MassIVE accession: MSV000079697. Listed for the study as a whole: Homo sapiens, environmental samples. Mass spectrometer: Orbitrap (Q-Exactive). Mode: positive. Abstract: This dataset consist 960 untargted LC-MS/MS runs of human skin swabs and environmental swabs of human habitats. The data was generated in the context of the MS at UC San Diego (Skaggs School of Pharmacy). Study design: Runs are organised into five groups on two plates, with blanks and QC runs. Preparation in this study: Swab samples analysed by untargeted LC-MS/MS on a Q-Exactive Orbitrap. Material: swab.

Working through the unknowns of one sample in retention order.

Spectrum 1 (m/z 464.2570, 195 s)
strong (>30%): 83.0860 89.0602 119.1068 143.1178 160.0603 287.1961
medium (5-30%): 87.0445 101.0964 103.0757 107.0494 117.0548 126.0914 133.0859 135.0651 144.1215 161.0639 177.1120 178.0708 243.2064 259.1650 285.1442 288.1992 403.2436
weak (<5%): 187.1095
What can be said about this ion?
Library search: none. Formula: undetermined. Low-mass fragments fit 143.1178 C7H15N2O+, 126.0914 C7H12NO+, 119.1068 C6H15O2+, 117.0548 C5H9O3+, 107.0494 C7H7O+, 103.0757 C5H11O2+, 101.0964 C6H13O+, 89.0602 C4H9O2+, 87.0445 C4H7O2+, 83.0860 C6H11+. Often a marker: 89.0602 (polyethylene glycol unit); isomers are possible.

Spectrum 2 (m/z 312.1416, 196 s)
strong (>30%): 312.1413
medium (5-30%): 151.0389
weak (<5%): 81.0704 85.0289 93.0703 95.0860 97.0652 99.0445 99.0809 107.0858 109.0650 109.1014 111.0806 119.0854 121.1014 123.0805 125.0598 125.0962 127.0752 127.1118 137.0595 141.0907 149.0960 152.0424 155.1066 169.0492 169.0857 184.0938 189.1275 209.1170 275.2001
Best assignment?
Best ion formula, uncertain: C13H23NNaO6+. This ion alone may not settle the call.
Peak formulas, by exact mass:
  81.0704 = C6H9+
  85.0289 = C4H5O2+
  93.0703 = C7H9+
  95.0860 = C7H11+
  97.0652 = C6H9O+
  99.0445 = C5H7O2+
  99.0809 = C6H11O+
  107.0858 = C8H11+
  109.0650 = C7H9O+
  109.1014 = C8H13+
  111.0806 = C7H11O+
  119.0854 = C9H11+
  121.1014 = C9H13+
  123.0805 = C8H11O+
  125.0598 = C7H9O2+
  125.0962 = C8H13O+
  127.0752 = C7H11O2+
  127.1118 = C8H15O+
  137.0595 = C8H9O2+
  141.0907 = C8H13O2+
  149.0960 = C10H13O+
  151.0389 = C8H7O3+
  155.1066 = C9H15O2+
  169.0492 = C8H9O4+
  169.0857 = C9H13O3+
  184.0938 = C7H15NNaO3+
  209.1170 = C12H17O3+
  312.1413 = C13H23NNaO6+ precursor

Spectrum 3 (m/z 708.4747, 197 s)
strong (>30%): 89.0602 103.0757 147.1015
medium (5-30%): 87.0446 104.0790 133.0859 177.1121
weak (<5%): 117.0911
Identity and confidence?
C32H70NO15+; most likely C32H66O15 as [M+NH4]+. No structure assigned.
Peak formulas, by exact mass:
  87.0446 = C4H7O2+
  89.0602 = C4H9O2+
  103.0757 = C5H11O2+
  117.0911 = C6H13O2+
  147.1015 = C7H15O3+

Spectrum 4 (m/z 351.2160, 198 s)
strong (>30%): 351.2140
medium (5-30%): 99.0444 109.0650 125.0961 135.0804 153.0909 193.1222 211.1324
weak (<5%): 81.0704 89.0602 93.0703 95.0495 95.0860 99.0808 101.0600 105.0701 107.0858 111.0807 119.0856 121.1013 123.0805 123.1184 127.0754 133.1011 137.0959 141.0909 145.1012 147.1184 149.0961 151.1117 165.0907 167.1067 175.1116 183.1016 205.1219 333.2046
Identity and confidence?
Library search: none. Formula: undetermined. Low-mass fragments fit 151.1117 C10H15O+, 149.0961 C10H13O+, 145.1012 C11H13+, 141.0909 C8H13O2+, 137.0959 C9H13O+, 135.0804 C9H11O+, 127.0754 C7H11O2+, 125.0961 C8H13O+, 123.0805 C8H11O+, 121.1013 C9H13+, 119.0856 C9H11+, 111.0807 C7H11O+, 109.0650 C7H9O+, 107.0858 C8H11+, 105.0701 C8H9+, 101.0600 C5H9O2+, 99.0808 C6H11O+, 99.0444 C5H7O2+, 95.0860 C7H11+, 95.0495 C6H7O+, 93.0703 C7H9+, 89.0602 C4H9O2+, 81.0704 C6H9+. Often a marker: 89.0602 (polyethylene glycol unit); isomers are possible.

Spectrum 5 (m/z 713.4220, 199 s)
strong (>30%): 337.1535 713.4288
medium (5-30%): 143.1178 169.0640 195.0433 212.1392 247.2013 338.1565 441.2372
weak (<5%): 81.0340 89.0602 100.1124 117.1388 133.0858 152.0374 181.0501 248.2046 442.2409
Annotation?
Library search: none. Formula: undetermined. Low-mass fragments fit 143.1178 C7H15N2O+, 117.1388 C6H17N2+, 89.0602 C4H9O2+.

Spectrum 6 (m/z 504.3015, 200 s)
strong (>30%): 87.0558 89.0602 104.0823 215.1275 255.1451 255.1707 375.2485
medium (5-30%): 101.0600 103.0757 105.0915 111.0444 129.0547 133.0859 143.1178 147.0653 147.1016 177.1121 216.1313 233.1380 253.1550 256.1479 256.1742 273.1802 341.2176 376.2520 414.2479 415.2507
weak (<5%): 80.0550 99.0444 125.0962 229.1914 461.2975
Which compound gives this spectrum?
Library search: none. Formula: undetermined. Low-mass fragments fit 147.1016 C7H15O3+, 147.0653 C6H11O4+, 143.1178 C7H15N2O+, 129.0547 C6H9O3+, 111.0444 C6H7O2+, 105.0915 C5H13O2+, 104.0823 C3H10N3O+, 103.0757 C5H11O2+, 101.0600 C5H9O2+, 89.0602 C4H9O2+, 87.0558 C3H7N2O+. Often a marker: 89.0602 (polyethylene glycol unit); isomers are possible.

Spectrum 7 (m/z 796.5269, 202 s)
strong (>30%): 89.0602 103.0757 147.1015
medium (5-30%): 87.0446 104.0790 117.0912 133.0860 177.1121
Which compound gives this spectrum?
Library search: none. Formula: undetermined. Low-mass fragments fit 147.1015 C7H15O3+, 117.0912 C6H13O2+, 103.0757 C5H11O2+, 89.0602 C4H9O2+, 87.0446 C4H7O2+. Often a marker: 89.0602 (polyethylene glycol unit); isomers are possible.

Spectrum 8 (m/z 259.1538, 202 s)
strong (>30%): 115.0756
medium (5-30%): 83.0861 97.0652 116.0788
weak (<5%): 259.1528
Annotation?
Best ion formula, uncertain: C13H23O5+.
Peak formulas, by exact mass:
  83.0861 = C6H11+
  97.0652 = C6H9O+
  115.0756 = C6H11O2+
  259.1528 = C13H23O5+ precursor

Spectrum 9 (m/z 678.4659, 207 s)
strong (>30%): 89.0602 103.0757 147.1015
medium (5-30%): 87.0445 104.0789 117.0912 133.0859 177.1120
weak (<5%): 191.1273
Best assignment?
Best ion formula, uncertain: C31H68NO14+.
Peak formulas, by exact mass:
  87.0445 = C4H7O2+
  89.0602 = C4H9O2+
  103.0757 = C5H11O2+
  117.0912 = C6H13O2+
  147.1015 = C7H15O3+
  191.1273 = C9H19O4+
Structure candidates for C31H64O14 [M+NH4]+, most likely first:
  0.13 CCCCOCCOCCOCCOCCOCCOCCOCCOCCOCCOCCOCCOCCOCCOC (in silico)
  0.87 other

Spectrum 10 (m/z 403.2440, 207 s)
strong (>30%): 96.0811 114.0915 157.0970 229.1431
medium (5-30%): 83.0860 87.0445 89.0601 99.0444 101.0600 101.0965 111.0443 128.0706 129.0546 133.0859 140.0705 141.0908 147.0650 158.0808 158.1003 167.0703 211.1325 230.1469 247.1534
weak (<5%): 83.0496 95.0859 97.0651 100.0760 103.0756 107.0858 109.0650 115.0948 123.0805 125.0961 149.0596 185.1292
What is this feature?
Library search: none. Tentative formulas, best first: C19H35N2O7+ 0.89. If right, neutral C19H34N2O7, [M+H]+. Assuming C19H35N2O7+: main product ions: 247.1534 C12H23O5+, 229.1431 C12H21O4+, 211.1325 C12H19O3+, 185.1292 C9H17N2O2+, 167.0703 C9H11O3+, 158.0808 C7H12NO3+, 157.0970 C7H13N2O2+, 149.0596 C9H9O2+, 147.0650 C6H11O4+, 141.0908 C8H13O2+, 140.0705 C7H10NO2+, 129.0546 C6H9O3+, 128.0706 C6H10NO2+, 125.0961 C8H13O+, 123.0805 C8H11O+, 114.0915 C6H12NO+, 111.0443 C6H7O2+, 109.0650 C7H9O+, 107.0858 C8H11+, 103.0756 C5H11O2+, 101.0965 C6H13O+, 101.0600 C5H9O2+, 100.0760 C5H10NO+, 99.0444 C5H7O2+, 97.0651 C6H9O+, 96.0811 C6H10N+, 95.0859 C7H11+, 89.0601 C4H9O2+, 87.0445 C4H7O2+, 83.0860 C6H11+, 83.0496 C5H7O+.

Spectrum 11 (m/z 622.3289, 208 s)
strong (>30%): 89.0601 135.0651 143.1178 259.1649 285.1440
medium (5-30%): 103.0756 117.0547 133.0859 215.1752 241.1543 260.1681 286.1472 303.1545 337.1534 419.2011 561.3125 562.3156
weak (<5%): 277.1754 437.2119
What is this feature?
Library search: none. Formula: undetermined. Low-mass fragments fit 143.1178 C7H15N2O+, 117.0547 C5H9O3+, 103.0756 C5H11O2+, 89.0601 C4H9O2+. Often a marker: 89.0601 (polyethylene glycol unit); isomers are possible.

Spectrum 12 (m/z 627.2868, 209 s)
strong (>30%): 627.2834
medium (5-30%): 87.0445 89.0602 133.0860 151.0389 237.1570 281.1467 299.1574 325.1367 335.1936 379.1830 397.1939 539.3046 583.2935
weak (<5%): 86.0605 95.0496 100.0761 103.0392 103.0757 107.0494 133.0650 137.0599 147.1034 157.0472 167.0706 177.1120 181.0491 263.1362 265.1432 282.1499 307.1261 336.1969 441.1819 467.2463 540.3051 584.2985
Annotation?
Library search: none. Formula: undetermined. Low-mass fragments fit 167.0706 C9H11O3+, 151.0389 C8H7O3+, 107.0494 C7H7O+, 103.0757 C5H11O2+, 103.0392 C4H7O3+, 100.0761 C5H10NO+, 95.0496 C6H7O+, 89.0602 C4H9O2+, 87.0445 C4H7O2+, 86.0605 C4H8NO+. Often a marker: 89.0602 (polyethylene glycol unit); isomers are possible.

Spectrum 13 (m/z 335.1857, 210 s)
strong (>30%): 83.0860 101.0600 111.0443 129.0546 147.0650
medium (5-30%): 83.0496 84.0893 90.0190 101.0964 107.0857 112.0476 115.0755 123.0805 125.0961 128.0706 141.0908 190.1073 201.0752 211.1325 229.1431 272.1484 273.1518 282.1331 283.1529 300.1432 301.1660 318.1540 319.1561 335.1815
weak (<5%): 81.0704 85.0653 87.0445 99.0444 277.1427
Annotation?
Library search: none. Tentative formulas, best first: C19H27O5+ 0.49. Low-mass fragments fit 141.0908 C8H13O2+, 129.0546 C6H9O3+, 128.0706 C6H10NO2+, 125.0961 C8H13O+, 123.0805 C8H11O+, 115.0755 C6H11O2+, 111.0443 C6H7O2+, 107.0857 C8H11+, 101.0964 C6H13O+, 101.0600 C5H9O2+, 83.0860 C6H11+, 83.0496 C5H7O+.

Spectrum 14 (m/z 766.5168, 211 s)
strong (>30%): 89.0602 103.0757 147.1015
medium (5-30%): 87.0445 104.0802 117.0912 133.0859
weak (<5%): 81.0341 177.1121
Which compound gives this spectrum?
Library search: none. Formula: undetermined. Low-mass fragments fit 147.1015 C7H15O3+, 117.0912 C6H13O2+, 103.0757 C5H11O2+, 89.0602 C4H9O2+, 87.0445 C4H7O2+. Often a marker: 89.0602 (polyethylene glycol unit); isomers are possible.

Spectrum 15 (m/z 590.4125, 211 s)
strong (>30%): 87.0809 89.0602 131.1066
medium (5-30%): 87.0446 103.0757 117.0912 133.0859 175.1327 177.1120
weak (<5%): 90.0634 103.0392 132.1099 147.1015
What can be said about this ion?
Best ion formula, uncertain: C27H60NO12+.
Peak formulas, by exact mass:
  87.0446 = C4H7O2+
  87.0809 = C5H11O+
  89.0602 = C4H9O2+
  103.0392 = C4H7O3+
  103.0757 = C5H11O2+
  117.0912 = C6H13O2+
  131.1066 = C7H15O2+
  147.1015 = C7H15O3+
  175.1327 = C9H19O3+

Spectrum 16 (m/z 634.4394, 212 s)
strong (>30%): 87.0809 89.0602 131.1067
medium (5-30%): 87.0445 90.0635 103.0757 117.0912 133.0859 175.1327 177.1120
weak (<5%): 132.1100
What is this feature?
Best ion formula, uncertain: C29H64NO13+. A better scan would help confirm this.
Peak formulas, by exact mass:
  87.0445 = C4H7O2+
  87.0809 = C5H11O+
  89.0602 = C4H9O2+
  103.0757 = C5H11O2+
  117.0912 = C6H13O2+
  131.1067 = C7H15O2+
  175.1327 = C9H19O3+
